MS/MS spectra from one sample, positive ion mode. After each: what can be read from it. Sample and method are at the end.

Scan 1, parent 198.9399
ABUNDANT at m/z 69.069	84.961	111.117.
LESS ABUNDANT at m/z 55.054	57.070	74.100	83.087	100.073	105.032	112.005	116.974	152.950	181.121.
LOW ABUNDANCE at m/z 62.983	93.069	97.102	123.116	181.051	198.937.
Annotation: No annotation. Elutes at 0.8 min.

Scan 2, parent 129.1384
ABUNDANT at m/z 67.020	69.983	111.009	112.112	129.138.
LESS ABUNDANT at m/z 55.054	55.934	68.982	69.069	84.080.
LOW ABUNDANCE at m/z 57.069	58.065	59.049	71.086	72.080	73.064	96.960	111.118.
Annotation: Ion C7H17N2+, likely [M+H]+ of C7H16N2; structure open. Elutes at 0.8 min.

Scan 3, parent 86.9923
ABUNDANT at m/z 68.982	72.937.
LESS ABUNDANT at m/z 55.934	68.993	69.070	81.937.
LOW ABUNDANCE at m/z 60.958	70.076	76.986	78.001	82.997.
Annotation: Reads as inorganic or metal-containing ion. (p = 0.80). Elutes at 0.8 min.

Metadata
Source: Escherichia coli
Acquired on: TripleTOF 6600
Strain: W3110
Time: 24 h (stationary phase)
Study: Multi-omics of E coli W3110 microbeMASST submission
Tags: Lipidome, Metabolome, Growth phase, E. coli W3110
